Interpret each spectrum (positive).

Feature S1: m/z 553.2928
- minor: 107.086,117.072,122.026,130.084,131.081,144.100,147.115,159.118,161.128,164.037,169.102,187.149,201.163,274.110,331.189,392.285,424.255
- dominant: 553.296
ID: Tentative composition C28H45N2O7S+. Another ion of the same compound would help confirm this. (p = 0.73). RT 6.7 min.
Assigned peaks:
  553.296 C28H45N2O7S+ precursor
  331.189 C20H27O4+
  274.110 C12H20NO4S+
  201.163 C15H21+
  187.149 C14H19+
  169.102 C13H13+
  164.037 C5H10NO3S+
  161.128 C7H17N2O2+
  159.118 C12H15+
  131.081 C5H11N2O2+
  122.026 C3H8NO2S+
  117.072 C6H13S+
  107.086 C8H11+

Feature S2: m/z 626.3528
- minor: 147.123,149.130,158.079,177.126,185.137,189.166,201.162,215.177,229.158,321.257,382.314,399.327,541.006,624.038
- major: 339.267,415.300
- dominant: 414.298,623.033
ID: Tentative composition C32H52NO11+. Likely class: Steroids and steroid derivatives. (p = 0.80). RT 6.7 min.
Structure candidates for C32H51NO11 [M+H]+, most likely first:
  Glycochenodeoxycholic acid 3-glucuronide, CC(CCC(=O)NCC(=O)O)C1CCC2C3C(O)CC4CC(OC5OC(C(=O)O)C(O)C(O)C5O)CCC4(C)C3CCC12C: 0.30
  CC(CCC(=O)NCC(=O)O)C1CCC2C3CCC4CC(OC5OC(C(=O)O)C(O)C(O)C5O)CCC4(C)C3CC(O)C12C (in silico): 0.06
  something else: 0.64
Assigned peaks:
  414.298 C26H40NO3+
  399.327 C27H43O2+
  339.267 C24H35O+
  321.257 C24H33+
  229.158 C16H21O+
  201.162 C15H21+

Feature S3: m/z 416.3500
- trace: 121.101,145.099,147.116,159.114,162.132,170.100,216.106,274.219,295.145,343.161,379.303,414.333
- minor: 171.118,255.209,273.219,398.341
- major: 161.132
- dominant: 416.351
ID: Tentatively Tomatidine, CC1CCC2(NC1)OC1CC3C4CCC5CC(O)CCC5(C)C4CCC3(C)C1C2C (C27H45NO2, [M+H]+). RT 6.8 min.

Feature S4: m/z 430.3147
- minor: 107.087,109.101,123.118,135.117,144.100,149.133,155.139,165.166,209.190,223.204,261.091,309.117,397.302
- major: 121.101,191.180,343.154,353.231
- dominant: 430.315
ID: Tentative composition C23H44NO6+. RT 6.8 min.

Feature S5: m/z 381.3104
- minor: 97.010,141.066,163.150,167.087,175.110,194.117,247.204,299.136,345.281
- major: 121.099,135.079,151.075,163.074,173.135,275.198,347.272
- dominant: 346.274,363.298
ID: Tentative composition C22H41N2O3+. A better scan would help confirm this. RT 6.9 min.

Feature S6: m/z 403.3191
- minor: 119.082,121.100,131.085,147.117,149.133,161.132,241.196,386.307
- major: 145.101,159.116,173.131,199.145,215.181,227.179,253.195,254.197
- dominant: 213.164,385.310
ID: Likely formula C26H46O5 ([M+H-2H2O]+, ion C26H43O3+). Likely class: Steroids and steroid derivatives. (p = 0.78). RT 6.9 min.
Structure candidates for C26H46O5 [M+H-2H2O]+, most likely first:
  CC(CCC(O)CCO)C1CCC2C3C(O)CC4CC(O)CCC4(C)C3CC(O)C12C: 0.12
  CC(CCCOCCO)C1CCC2C3C(O)CC4CC(O)CCC4(C)C3CC(O)C12C (in silico): 0.06
  CC(O)C(O)CCC(C)C1CCC2C3C(O)CC4CC(O)CCC4(C)C3CC(O)C12C: 0.04
  CC(CC(O)CCCO)C1CCC2C3C(O)CC4CC(O)CCC4(C)C3CC(O)C12C: 0.04
  something else: 0.74
Assigned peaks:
  385.310 C26H41O2+ (loss of H2O)
  227.179 C17H23+
  213.164 C16H21+
  173.131 C13H17+
  161.132 C12H17+
  159.116 C12H15+
  147.117 C11H15+
  145.101 C11H13+
  131.085 C10H11+
  121.100 C9H13+

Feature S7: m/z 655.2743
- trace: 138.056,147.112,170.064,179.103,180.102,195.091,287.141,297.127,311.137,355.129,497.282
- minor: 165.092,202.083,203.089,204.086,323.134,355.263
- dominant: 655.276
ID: Fragments with one fitting formula: 165.092 C10H13O2+, 147.112 C6H15N2O2+. No confident formula. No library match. RT 7.0 min.

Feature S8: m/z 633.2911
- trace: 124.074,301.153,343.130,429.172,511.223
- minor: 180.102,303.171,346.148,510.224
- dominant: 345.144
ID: Tentative composition C34H41N4O8+. A better scan would help confirm this. (p = 0.60). RT 7.0 min.
Assigned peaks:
  511.223 C31H31N2O5+
  345.144 C18H21N2O5+
  301.153 C17H21N2O3+
  180.102 C10H14NO2+

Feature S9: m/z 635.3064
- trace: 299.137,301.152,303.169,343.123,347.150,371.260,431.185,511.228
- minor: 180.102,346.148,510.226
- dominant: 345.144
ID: Likely formula C34H42N4O8 ([M+H]+, ion C34H43N4O8+). Likely class: Tetrapyrroles and derivatives. (p = 0.83). RT 7.0 min.
Assigned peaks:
  345.144 C18H21N2O5+
  303.169 C17H23N2O3+
  301.152 C17H21N2O3+
  299.137 C17H19N2O3+
  180.102 C10H14NO2+

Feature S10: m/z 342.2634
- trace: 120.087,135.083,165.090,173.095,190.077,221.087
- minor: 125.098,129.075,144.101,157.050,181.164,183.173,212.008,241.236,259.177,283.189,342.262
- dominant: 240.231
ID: Tentative composition C19H36NO4+. Likely class: Fatty Acyls. (p = 0.79). RT 7.1 min.
Assigned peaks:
  342.262 C19H36NO4+ precursor
  283.189 C16H27O4+ (loss of C3H9N)
  240.231 C15H30NO+
  183.173 C12H23O+
  173.095 C12H13O+
  165.090 C10H13O2+
  157.050 C7H9O4+
  144.101 C7H14NO2+

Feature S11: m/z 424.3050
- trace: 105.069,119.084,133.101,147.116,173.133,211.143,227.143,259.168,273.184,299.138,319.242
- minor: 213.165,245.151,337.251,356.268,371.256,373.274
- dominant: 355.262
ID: Tentative composition C24H42NO5+. RT 7.1 min.

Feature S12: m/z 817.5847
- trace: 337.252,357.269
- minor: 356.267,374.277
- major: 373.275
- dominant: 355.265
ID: The ion is C48H81O10+. RT 7.1 min.

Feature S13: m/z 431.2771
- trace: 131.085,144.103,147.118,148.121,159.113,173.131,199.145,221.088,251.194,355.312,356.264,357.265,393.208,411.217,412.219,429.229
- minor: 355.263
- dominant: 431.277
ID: Tentative composition C24H40NaO5+. RT 7.1 min.

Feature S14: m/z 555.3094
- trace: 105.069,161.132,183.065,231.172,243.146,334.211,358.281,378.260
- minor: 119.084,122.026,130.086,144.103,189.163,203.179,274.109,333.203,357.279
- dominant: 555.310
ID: Fragments with one fitting formula: 161.132 C12H17+, 144.103 C7H14NO2+, 105.069 C8H9+. No confident formula. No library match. RT 7.2 min.

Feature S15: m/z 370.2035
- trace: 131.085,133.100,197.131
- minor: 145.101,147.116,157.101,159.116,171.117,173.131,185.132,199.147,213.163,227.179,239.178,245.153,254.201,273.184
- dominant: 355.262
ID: Tentative composition C19H32NO4S+. A better scan would help confirm this. (p = 0.87). RT 7.2 min.
Assigned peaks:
  273.184 C18H25O2+ (loss of CH7NO2S)
  245.153 C16H21O2+
  239.178 C18H23+
  227.179 C17H23+
  213.163 C16H21+
  199.147 C15H19+
  197.131 C15H17+
  185.132 C14H17+
  173.131 C13H17+
  171.117 C13H15+
  159.116 C12H15+
  157.101 C12H13+
  147.116 C11H15+
  145.101 C11H13+
  133.100 C10H13+
  131.085 C10H11+

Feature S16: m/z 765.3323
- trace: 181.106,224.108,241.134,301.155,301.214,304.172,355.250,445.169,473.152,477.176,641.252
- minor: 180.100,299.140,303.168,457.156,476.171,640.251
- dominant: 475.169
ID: Tentative composition C39H49N4O12+. A better scan would help confirm this. (p = 0.75). RT 7.2 min.
Assigned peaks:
  457.156 C18H25N4O10+
  303.168 C17H23N2O3+
  301.155 C17H21N2O3+
  299.140 C17H19N2O3+
  241.134 C15H17N2O+
  180.100 C8H12N4O+•

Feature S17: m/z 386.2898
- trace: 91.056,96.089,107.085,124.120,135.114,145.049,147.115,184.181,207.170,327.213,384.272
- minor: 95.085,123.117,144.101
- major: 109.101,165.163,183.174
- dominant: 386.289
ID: Likely formula C21H39NO5 ([M+H]+, ion C21H40NO5+). (p = 0.81). RT 7.3 min.
Assigned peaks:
  386.289 C21H40NO5+ precursor
  183.174 C12H23O+
  165.163 C12H21+
  145.049 C6H9O4+
  144.101 C7H14NO2+
  123.117 C9H15+
  109.101 C8H13+
  107.085 C8H11+
  95.085 C7H11+

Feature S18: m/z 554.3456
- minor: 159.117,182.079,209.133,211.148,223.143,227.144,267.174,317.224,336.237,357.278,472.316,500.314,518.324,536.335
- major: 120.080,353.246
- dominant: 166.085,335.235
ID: Likely formula C33H47NO6 ([M+H]+, ion C33H48NO6+). Likely class: Steroids and steroid derivatives. (p = 0.84). RT 7.3 min.
Structure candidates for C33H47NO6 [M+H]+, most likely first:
  CC(CCC(=O)NC(Cc1ccccc1)C(=O)O)C1CCC2C3C(=O)CC4CC(O)CCC4(C)C3CC(O)C12C (in silico): 0.20
  something else: 0.80
Assigned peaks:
  536.335 C33H46NO5+ (loss of H2O)
  518.324 C33H44NO4+ (loss of 2 H2O)
  500.314 C33H42NO3+ (loss of 3 H2O)
  472.316 C29H44O5+•
  357.278 C24H37O2+
  353.246 C24H33O2+
  335.235 C24H31O+
  317.224 C24H29+
  267.174 C19H23O+
  227.144 C16H19O+
  211.148 C16H19+
  209.133 C16H17+
  166.085 C9H12NO2+
  159.117 C12H15+
  120.080 C8H10N+

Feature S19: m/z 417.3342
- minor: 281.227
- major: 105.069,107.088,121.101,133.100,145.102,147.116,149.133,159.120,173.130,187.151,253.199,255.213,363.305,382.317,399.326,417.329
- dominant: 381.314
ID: Likely formula C27H48O5 ([M+H-2H2O]+, ion C27H45O3+). Likely class: Steroids and steroid derivatives. (p = 0.81). RT 7.3 min.
Structure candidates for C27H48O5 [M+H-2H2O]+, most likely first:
  CC(CO)CC(O)CC(C)C1CCC2C3C(O)CC4CC(O)CCC4(C)C3CC(O)C12C: 0.06
  Latimerol, CC(CCCC(CO)CO)C1CCC2C3C(O)CC4CC(O)CCC4(C)C3CC(O)C12C: 0.05
  5beta-Bufol, CC(CCCC(C)(O)CO)C1CCC2C3C(O)CC4CC(O)CCC4(C)C3CC(O)C12C: 0.04
  something else: 0.85
Assigned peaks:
  399.326 C27H43O2+ (loss of H2O)
  381.314 C27H41O+ (loss of 2 H2O)
  363.305 C27H39+ (loss of 3 H2O)
  149.133 C11H17+
  147.116 C11H15+
  145.102 C11H13+
  133.100 C10H13+
  121.101 C9H13+
  105.069 C8H9+

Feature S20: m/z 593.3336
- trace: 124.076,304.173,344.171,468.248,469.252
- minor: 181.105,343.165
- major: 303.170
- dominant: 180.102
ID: Tentatively Urobilinogen, CCC1=C(C)C(Cc2[nH]c(Cc3[nH]c(CC4NC(=O)C(C)=C4CC)c(C)c3CCC(=O)O)c(CCC(=O)O)c2C)NC1=O (C33H44N4O6, [M+H]+). Likely class: Tetrapyrroles and derivatives. (p = 0.69). RT 7.4 min.
Structure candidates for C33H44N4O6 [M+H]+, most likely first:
  Urobilinogen, CCC1=C(C)C(Cc2[nH]c(Cc3[nH]c(CC4NC(=O)C(C)=C4CC)c(C)c3CCC(=O)O)c(CCC(=O)O)c2C)NC1=O: 0.69
  CCC1=C(C)C(Cc2[nH]c(Cc3[nH]c(CC4NC(=O)C(CC)=C4C)c(C)c3CCC(=O)O)c(CCC(=O)O)c2C)NC1=O: 0.06
  something else: 0.25
Assigned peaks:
  468.248 C26H34N3O5+
  343.165 C19H23N2O4+
  303.170 C17H23N2O3+
  180.102 C10H14NO2+
  124.076 C7H10NO+

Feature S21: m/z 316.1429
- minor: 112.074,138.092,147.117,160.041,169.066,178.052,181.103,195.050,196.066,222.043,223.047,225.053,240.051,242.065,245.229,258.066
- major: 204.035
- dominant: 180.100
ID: Fragments with one fitting formula: 147.117 C11H15+, 138.092 C8H12NO+. No confident formula. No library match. RT 7.4 min.

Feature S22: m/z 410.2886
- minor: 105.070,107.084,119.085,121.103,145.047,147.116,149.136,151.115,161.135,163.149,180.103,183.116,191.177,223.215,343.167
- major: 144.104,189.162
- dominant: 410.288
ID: Tentative composition C23H40NO5+. RT 7.5 min.

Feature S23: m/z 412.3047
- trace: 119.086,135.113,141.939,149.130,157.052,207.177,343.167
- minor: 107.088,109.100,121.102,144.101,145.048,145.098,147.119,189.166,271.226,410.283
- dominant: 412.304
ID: Tentative composition C23H42NO5+. RT 7.5 min.

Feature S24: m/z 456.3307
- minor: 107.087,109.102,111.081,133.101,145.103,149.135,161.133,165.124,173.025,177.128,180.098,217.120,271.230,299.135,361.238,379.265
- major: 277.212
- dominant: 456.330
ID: Tentative composition C25H46NO6+. A better scan would help confirm this. RT 7.5 min.

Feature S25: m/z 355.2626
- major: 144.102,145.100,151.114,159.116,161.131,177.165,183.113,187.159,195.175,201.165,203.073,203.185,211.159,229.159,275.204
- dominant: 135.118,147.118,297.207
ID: Tentative composition C24H35O2+. May be an in-source fragment. Much of the strong signal is not assigned to this ion. RT 7.6 min.

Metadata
The study covers: Homo sapiens, Rattus norvegicus
Acquired on: maXis
Preparation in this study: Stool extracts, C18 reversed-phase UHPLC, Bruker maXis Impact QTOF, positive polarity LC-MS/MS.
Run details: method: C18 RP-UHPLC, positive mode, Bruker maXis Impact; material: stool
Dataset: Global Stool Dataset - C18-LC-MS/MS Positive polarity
